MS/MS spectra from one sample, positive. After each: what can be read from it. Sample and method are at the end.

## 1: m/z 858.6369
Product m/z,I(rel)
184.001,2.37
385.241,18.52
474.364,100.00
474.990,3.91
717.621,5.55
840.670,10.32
A weak lead: PE O-46:8, C51H88NO7P, [M+H]+. This scan alone may not settle the call. Estimated probability 0.84. Eluted at 55.6 min.
Annotated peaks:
717.621 = C49H81O3+
474.364 = C26H53NO4P+

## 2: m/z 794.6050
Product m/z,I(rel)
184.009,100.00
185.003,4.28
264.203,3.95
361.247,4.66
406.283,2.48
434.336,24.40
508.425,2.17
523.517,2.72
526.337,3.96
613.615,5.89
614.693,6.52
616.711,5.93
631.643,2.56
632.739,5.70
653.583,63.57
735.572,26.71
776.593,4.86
Ion formula probably C46H85NO7P+. Class: Glycerophospholipids. This scan alone may not settle the call. Estimated probability 0.77. Eluted at 55.8 min.
Annotated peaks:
776.593 = C46H83NO6P+
735.572 = C44H80O6P+
653.583 = C44H77O3+
613.615 = C39H81O4+
361.247 = C19H38O4P+

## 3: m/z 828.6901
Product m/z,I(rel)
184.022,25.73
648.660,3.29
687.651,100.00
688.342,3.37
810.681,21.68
A weak lead: HexCer 42:1;O3, C48H93NO9, [M+H]+. Estimated probability 0.63. Eluted at 57.4 min.
Annotated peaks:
810.681 = C48H92NO8+
687.651 = C42H87O6+

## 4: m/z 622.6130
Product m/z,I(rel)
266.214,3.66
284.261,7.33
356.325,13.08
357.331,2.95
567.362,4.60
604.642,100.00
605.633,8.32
Ion formula probably C40H80NO3+. Eluted at 58.1 min.

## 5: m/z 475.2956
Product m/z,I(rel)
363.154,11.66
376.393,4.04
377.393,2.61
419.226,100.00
Composition C28H44O4P+; not identified further. This scan alone may not settle the call. Some main peaks are unassigned, so the spectrum may be mixed. Eluted at 59.2 min.

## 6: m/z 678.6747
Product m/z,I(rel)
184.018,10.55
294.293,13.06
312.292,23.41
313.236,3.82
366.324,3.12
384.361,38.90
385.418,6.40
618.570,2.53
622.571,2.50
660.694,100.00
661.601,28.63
Ion formula probably C44H88NO3+. This scan alone may not settle the call. Eluted at 63.0 min.

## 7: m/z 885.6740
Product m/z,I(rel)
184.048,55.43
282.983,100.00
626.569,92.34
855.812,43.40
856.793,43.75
Ion formula probably C52H95NaO7P+. This ion alone may not settle the call. Eluted at 64.8 min.

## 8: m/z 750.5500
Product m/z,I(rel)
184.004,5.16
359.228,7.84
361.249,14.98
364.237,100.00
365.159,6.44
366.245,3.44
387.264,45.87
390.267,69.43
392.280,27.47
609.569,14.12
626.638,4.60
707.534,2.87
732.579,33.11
Ranked ion formulas (unconfirmed): C43H76NO9+ (79% of fragment height). Eluted at 64.9 min.

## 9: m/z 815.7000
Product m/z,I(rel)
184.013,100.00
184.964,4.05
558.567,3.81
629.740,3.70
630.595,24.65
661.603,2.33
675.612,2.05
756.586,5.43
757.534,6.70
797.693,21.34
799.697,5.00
Ion formula probably C47H96N2O6P+. This scan alone may not settle the call. Estimated probability 0.72. Eluted at 67.1 min.
Annotated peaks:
797.693 = C47H94N2O5P+

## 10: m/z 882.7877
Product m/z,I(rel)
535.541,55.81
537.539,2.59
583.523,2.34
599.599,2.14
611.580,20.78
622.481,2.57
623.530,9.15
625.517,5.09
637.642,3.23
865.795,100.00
Ion formula probably C57H104NO5+. This scan alone may not settle the call. Estimated probability 0.75. Eluted at 68.1 min.
Annotated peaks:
625.517 = C41H69O4+
611.580 = C42H75O2+
535.541 = C36H71O2+

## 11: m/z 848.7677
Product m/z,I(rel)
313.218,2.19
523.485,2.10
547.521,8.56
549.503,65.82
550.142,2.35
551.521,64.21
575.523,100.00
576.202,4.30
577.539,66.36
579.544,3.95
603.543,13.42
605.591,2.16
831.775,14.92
Ion formula probably C53H102NO6+. This scan alone may not settle the call. Estimated probability 0.75. Eluted at 68.2 min.
Annotated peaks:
575.523 = C34H71O6+

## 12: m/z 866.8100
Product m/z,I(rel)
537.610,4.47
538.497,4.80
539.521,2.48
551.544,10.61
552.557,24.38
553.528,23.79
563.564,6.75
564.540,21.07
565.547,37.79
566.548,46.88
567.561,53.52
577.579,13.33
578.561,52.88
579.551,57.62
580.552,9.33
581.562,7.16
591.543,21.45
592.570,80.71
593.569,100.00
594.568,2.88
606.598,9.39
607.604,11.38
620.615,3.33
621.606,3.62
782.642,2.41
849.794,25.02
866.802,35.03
Ion formula probably C54H108NO6+. Estimated probability 0.58. Eluted at 69.7 min.
Annotated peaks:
849.794 = C54H105O6+
607.604 = C40H79O3+
592.570 = C38H74NO3+
566.548 = C36H72NO3+
564.540 = C36H70NO3+
551.544 = C36H71O3+

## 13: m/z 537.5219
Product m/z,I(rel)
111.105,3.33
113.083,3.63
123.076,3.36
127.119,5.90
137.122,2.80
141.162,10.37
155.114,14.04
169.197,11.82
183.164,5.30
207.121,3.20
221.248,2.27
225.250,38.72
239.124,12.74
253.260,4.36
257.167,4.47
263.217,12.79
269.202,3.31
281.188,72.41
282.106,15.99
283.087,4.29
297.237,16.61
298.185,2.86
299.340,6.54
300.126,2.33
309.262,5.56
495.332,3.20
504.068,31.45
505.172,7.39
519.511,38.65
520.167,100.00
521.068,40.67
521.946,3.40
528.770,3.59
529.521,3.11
Neutral losses: H2O to 519.511. By mass alone: 141.162 C10H21+. Eluted at 70.4 min.

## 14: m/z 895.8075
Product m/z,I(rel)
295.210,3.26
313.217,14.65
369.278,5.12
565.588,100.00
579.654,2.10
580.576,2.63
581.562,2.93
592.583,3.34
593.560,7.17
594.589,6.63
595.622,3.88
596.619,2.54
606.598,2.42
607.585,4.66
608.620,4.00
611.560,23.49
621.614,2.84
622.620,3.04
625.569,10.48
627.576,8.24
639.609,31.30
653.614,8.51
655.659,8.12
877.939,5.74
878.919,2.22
Likely formula C59H106O5 ([M+H]+, ion C59H107O5+). Class: Glycerolipids. This scan alone may not settle the call. Estimated probability 0.87. Eluted at 71.1 min.
Annotated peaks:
655.659 = C42H87O4+
653.614 = C41H81O5+
639.609 = C44H79O2+
627.576 = C42H75O3+
625.569 = C39H77O5+
611.560 = C38H75O5+
607.585 = C43H75O+
593.560 = C42H73O+
565.588 = C38H77O2+
369.278 = C25H37O2+
313.217 = C21H29O2+

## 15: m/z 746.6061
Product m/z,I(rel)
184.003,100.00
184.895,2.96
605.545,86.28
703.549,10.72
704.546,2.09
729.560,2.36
Ranked ion formulas (unconfirmed): C42H85NO7P+ (85% of fragment height). Eluted at 71.8 min.

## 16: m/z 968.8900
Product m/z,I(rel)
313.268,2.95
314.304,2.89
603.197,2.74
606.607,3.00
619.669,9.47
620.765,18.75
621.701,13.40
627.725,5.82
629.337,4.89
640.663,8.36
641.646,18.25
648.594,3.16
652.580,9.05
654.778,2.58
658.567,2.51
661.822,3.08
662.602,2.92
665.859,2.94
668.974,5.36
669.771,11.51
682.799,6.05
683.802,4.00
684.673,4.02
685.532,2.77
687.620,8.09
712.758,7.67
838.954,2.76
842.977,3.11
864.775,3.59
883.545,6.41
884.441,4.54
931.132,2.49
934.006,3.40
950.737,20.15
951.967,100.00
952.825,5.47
Ion formula probably C63H118NO5+. This ion alone may not settle the call. Eluted at 71.9 min.

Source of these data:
Source: Homo sapiens
Acquired on: LTQ Orbitrap Velos
Preparation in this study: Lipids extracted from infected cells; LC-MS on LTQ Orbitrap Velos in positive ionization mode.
Run details: dose: MOI 5; method: lipidomics, positive ionization, LTQ Orbitrap Velos; time: 60 h post-infection; treatment: mock infection; strain: 2B4; material: cells
Study: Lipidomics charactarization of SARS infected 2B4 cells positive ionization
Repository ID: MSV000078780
